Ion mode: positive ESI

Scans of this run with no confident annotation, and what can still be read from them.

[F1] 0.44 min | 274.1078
dominant (30-100%) at m/z 215.094 [C13H13NO2+•].
intermediate (10-30%) at m/z 200.072 / 216.100 / 274.108 [C15H16NO4+ precursor].
minor (0-10%) at m/z 118.945 / 144.962 / 184.967.
Ion C15H16NO4+, likely [M+H]+ of C15H15NO4; structure open. A better scan would help confirm this.

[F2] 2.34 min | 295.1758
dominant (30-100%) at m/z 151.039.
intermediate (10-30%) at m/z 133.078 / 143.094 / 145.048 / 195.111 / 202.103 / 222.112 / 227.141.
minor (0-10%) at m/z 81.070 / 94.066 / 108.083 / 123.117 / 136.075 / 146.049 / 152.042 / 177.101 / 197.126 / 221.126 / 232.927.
Fragments with one fitting formula: 81.070 C6H9+.

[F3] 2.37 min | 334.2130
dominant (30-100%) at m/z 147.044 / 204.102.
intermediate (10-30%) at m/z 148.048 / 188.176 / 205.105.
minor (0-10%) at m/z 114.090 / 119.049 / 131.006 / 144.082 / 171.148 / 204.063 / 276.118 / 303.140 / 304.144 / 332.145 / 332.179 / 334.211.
Formula candidates: C18H28N3O3+, score 0.52. If right, neutral C18H27N3O3, [M+H]+. Under C18H28N3O3+: assigned ions: 204.102 C12H14NO2+, 188.176 C9H22N3O+, 147.044 C9H7O2+, 119.049 C8H7O+.

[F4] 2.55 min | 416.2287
dominant (30-100%) at m/z 202.107 [C9H16NO4+] / 216.123 [C10H18NO4+].
intermediate (10-30%) at m/z 102.092 [C5H12NO+] / 123.118 / 145.049 [C6H9O4+] / 159.066 [C7H11O4+] / 203.113 / 416.225 [C20H34NO8+ precursor].
minor (0-10%) at m/z 84.081 [C5H10N+] / 89.061 [C4H9O2+] / 99.047 / 115.041 / 133.088 / 145.029 / 149.065 / 162.077 / 176.092 / 180.068 / 217.126 / 228.120 / 284.191 / 287.129.
Ion C20H34NO8+, likely [M+H]+ of C20H33NO8; structure open. A better scan would help confirm this.
Structure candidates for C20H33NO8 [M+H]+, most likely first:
- COC(=O)CCC(=O)OCCN1C(C)(C)CC(OC(=O)CCC(=O)O)CC1(C)C (in silico) (0.16)
- other (0.84)

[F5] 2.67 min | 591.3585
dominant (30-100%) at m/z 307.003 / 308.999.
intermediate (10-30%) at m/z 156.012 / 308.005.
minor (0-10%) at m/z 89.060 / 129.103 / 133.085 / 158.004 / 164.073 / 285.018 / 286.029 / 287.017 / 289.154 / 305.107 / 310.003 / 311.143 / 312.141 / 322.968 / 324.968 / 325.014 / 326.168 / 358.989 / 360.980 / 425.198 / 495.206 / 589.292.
The ion is C26H55O14+. A better scan would help confirm this.

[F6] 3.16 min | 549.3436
dominant (30-100%) at m/z 299.175 [C18H23N2O2+] / 300.184 [C18H24N2O2+•].
intermediate (10-30%) at m/z 89.060 / 133.086 / 151.039 [C8H7O3+] / 301.189 / 425.266 [C25H35N3O3+•] / 426.267 [C29H34N2O+•] / 549.343 [C32H45N4O4+ precursor].
minor (0-10%) at m/z 111.047 / 112.992 / 124.082 / 144.076 [C5H10N3O2+] / 152.041 / 166.087 / 177.114 / 203.105 / 271.107 / 299.999 / 302.193 / 327.165 / 384.109 / 385.095 / 404.113 / 424.257 / 525.286 / 539.995 / 547.322.
Ion C32H45N4O4+, likely [M+H]+ of C32H44N4O4; structure open. A better scan would help confirm this.

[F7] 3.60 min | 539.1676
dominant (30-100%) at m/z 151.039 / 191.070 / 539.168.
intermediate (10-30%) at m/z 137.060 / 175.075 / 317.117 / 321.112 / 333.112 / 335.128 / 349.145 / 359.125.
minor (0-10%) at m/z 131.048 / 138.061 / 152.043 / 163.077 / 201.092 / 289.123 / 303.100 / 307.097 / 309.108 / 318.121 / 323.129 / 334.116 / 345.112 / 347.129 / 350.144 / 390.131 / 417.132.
Fragments with one fitting formula: 137.060 C8H9O2+.

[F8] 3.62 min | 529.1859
dominant (30-100%) at m/z 137.060 [C8H9O2+] / 151.039 [C8H7O3+] / 153.055 [C8H9O3+] / 317.119 / 347.127 [C22H19O4+] / 349.144 [C22H21O4+].
intermediate (10-30%) at m/z 138.063 / 283.077 / 315.102 [C21H15O3+] / 318.125 / 321.113 [C20H17O4+] / 348.132 / 359.131 / 493.165 [C31H25O6+ (2 H2O lost)] / 511.174 [C31H27O7+ (H2O lost)].
minor (0-10%) at m/z 125.058 / 152.044 / 307.095 / 313.088 / 316.105 / 327.105 / 345.113 [C22H17O4+] / 346.117 / 350.147 / 360.125 / 451.157 / 461.139 [C30H21O5+ (CH8O3 lost)] / 483.181 [C30H27O6+ (CH2O2 lost)].
Best ion formula, uncertain: C31H29O8+.

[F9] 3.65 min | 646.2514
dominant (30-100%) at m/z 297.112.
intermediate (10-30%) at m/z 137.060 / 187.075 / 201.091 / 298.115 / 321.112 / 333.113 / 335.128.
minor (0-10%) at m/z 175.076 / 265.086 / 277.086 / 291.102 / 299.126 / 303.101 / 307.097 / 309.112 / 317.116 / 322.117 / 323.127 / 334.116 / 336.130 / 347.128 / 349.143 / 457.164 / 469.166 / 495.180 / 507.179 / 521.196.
No annotation.

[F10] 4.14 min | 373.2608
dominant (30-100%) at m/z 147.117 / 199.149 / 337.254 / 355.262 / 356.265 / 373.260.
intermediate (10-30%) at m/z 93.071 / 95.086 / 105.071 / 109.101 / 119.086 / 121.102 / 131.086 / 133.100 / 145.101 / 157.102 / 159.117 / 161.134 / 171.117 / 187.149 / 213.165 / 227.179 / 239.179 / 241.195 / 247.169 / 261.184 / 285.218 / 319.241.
Fragments with one fitting formula: 171.117 C13H15+, 159.117 C12H15+, 157.102 C12H13+, 147.117 C11H15+, 145.101 C11H13+, 119.086 C9H11+, 109.101 C8H13+.

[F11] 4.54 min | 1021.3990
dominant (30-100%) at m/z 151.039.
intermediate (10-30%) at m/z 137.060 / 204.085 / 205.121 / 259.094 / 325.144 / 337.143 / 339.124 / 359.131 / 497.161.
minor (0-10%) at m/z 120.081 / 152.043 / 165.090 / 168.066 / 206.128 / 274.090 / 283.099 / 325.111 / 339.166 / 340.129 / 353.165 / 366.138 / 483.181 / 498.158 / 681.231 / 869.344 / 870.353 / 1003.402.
Fragments with one fitting formula: 168.066 C8H10NO3+, 137.060 C8H9O2+, 120.081 C8H10N+.

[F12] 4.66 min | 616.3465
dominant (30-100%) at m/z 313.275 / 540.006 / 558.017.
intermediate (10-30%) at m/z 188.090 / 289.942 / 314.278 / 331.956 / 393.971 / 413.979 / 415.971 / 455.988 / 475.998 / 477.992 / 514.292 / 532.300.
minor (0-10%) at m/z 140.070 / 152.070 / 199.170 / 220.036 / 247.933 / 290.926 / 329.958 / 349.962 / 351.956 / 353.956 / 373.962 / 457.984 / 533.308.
Ion C27H55NO12P+, likely [M+H]+ of C27H54NO12P; structure open. Much of the strong signal is not assigned to this ion.

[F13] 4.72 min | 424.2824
dominant (30-100%) at m/z 252.269 [C17H34N+].
intermediate (10-30%) at m/z 253.272 / 270.279 [C17H36NO+].
minor (0-10%) at m/z 84.081 / 95.086 / 98.986 / 155.011 [C3H8O5P+] / 254.273 / 271.284 / 350.242 / 406.268 / 424.281 [C20H43NO6P+ precursor].
Ion C20H43NO6P+, likely [M+H]+ of C20H42NO6P; structure open.

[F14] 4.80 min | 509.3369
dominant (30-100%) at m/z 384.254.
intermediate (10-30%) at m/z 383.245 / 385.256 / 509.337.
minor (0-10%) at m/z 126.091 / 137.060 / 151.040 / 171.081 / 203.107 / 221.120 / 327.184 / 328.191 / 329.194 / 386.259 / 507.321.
Formula candidates: C31H45N2O4+, score 0.14.

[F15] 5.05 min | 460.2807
dominant (30-100%) at m/z 176.993 [C3H7NaO5P+] / 417.238 [C19H39NaO6P+ (C2H5N lost)].
intermediate (10-30%) at m/z 337.270 / 418.240.
minor (0-10%) at m/z 120.967 / 121.064 / 121.101 / 165.091 [C10H13O2+] / 195.001 / 399.223.
Tentatively the lipid LPE O-16:1 (C21H44NO6P, [M+Na]+).

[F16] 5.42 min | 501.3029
dominant (30-100%) at m/z 501.305 [C24H46NaO9+ precursor].
intermediate (10-30%) at m/z 319.136 [C12H24NaO8+] / 443.298 [C22H44NaO7+ (C2H2O2 lost)].
minor (0-10%) at m/z 107.086 [C8H11+] / 124.043 / 261.135 / 275.111 [C10H20NaO7+] / 301.121 / 320.139 / 321.140 / 337.145 / 338.146 / 415.247 / 444.299 / 499.338.
[M+Na]+ of C24H46O9; a weak lead is CCCCCCCCCCCC(=O)OCCOCCOCCOCCOCCOCC(=O)O or something close to it.
Structure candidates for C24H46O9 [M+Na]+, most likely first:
- CCCCCCCCCCCC(=O)OCCOCCOCCOCCOCCOCC(=O)O (0.63)
- other (0.37)

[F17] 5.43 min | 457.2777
dominant (30-100%) at m/z 457.277 [C22H42NaO8+ precursor].
intermediate (10-30%) at m/z 275.110 [C10H20NaO7+].
minor (0-10%) at m/z 145.100 / 165.092 [C10H13O2+] / 276.116 / 339.102 / 341.214 / 399.269 / 455.309.
[M+Na]+ of C22H42O8; a weak lead is CCCCCCCCCCCC(=O)OCCOCCOCCOCCOCC(=O)O or something close to it. Class: Carboxylic acids and derivatives. A better scan would help confirm this.
Structure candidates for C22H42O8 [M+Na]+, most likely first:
- CCCCCCCCCCCC(=O)OCCOCCOCCOCCOCC(=O)O (0.65)
- other (0.35)

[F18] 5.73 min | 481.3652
dominant (30-100%) at m/z 163.148 [C12H19+] / 203.179 [C15H23+] / 423.362 [C30H47O+ (H3NaO2 lost)] / 481.365 [C30H50NaO3+ precursor].
intermediate (10-30%) at m/z 95.085 [C7H11+] / 109.101 [C8H13+] / 121.102 [C9H13+] / 133.103 / 135.118 / 147.116 [C11H15+] / 149.132 / 161.132 [C12H17+] / 175.149 [C13H19+] / 177.164 [C13H21+] / 189.162 / 191.179 [C14H23+] / 201.163 [C15H21+] / 207.174 [C14H23O+] / 215.179 [C16H23+] / 217.193 / 219.173 [C13H24NaO+] / 221.189 / 229.195 [C17H25+] / 233.190 [C16H25O+] / 247.206 [C17H27O+] / 383.330 [C27H43O+ (C3H7NaO2 lost)] / 424.368 / 441.375.
Ion C30H50NaO3+, likely [M+Na]+ of C30H50O3; structure open.

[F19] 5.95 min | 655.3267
dominant (30-100%) at m/z 137.061 [C8H9O2+] / 205.122 [C13H17O2+].
intermediate (10-30%) at m/z 138.062 / 159.081 [C11H11O+] / 173.095 / 175.076 [C11H11O2+] / 191.103 / 206.127 / 207.102 [C12H15O3+].
minor (0-10%) at m/z 122.037 / 129.067 / 145.065 [C10H9O+] / 151.077 / 153.055 [C8H9O3+] / 157.066 [C11H9O+] / 163.075 [C10H11O2+] / 174.100 / 175.112 / 176.077 / 177.092 / 204.113 / 273.113 / 463.212 [C28H31O6+] / 464.205 / 487.188 / 531.273 [C33H39O6+] / 532.274.
Best ion formula, uncertain: C40H47O8+.
Structure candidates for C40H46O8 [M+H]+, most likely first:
- CCCc1cc(OC)c2c(c1)C(C)C(c1cc(OC)c(O)c(-c3cc(C4Oc5c(OC)cc(CCC)cc5C4C)cc(OC)c3O)c1)O2 (0.18)
- Argenteane, COc1cc(CC(C)C(C)Cc2ccc3c(c2)OCO3)cc(-c2cc(CC(C)C(C)Cc3ccc4c(c3)OCO4)cc(OC)c2O)c1O (0.06)
- other (0.76)
